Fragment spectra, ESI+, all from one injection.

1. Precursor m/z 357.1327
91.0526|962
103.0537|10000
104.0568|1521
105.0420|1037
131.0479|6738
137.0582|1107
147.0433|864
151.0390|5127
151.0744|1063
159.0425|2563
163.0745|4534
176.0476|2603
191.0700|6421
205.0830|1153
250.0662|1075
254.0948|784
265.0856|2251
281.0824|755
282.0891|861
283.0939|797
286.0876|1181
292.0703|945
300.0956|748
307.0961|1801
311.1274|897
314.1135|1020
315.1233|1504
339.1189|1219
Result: Ion formula probably C20H21O6+. Eluted at 3.0 min.
Fragment ions: 314.1135 C18H18O5+•; 311.1274 C19H19O4+; 307.0961 C19H15O4+; 265.0856 C17H13O3+; 191.0700 C11H11O3+; 163.0745 C10H11O2+; 151.0744 C9H11O2+; 151.0390 C8H7O3+; 147.0433 C9H7O2+; 131.0479 C9H7O+; 103.0537 C8H7+
Possible structures for C20H20O6 [M+H]+ (probability): COc1cc(C2Oc3c(OC)cc(C=O)cc3C2C)ccc1OC(C)=O, p=0.35; other, p=0.65

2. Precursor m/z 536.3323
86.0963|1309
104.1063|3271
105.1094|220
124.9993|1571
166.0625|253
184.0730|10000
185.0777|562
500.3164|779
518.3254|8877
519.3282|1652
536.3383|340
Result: Ion C26H51NO8P+, likely [M+H]+ of C26H50NO8P; structure open. Likely class: Glycerophospholipids. Eluted at 3.1 min.
Fragment ions: 536.3383 C26H51NO8P+ (precursor); 184.0730 C5H15NO4P+; 124.9993 C2H6O4P+; 104.1063 C5H14NO+; 86.0963 C5H12N+

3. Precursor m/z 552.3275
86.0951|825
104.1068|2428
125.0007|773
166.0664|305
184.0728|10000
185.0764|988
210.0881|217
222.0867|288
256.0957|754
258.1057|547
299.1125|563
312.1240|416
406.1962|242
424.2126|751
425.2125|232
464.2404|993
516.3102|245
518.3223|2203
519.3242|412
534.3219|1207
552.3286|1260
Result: Tentatively the lipid LPC 18:2;O2 (C26H50NO9P, [M+H]+). Eluted at 3.2 min.
Fragment ions: 552.3286 C26H51NO9P+ (precursor); 464.2404 C21H39NO8P+; 256.0957 C15H14NO3+; 184.0728 C5H15NO4P+; 104.1068 C5H14NO+

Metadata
MS platform: Maxis II HD Bruker q-TOF
Preparation in this study: Pooled pure compounds per plate column, analysed by LC-ESI-MS/MS on a Maxis II HD Bruker q-TOF in positive mode with one LC method.
Study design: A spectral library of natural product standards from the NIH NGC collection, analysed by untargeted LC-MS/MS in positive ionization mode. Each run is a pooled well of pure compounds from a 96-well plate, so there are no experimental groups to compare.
Run type: standard
Project: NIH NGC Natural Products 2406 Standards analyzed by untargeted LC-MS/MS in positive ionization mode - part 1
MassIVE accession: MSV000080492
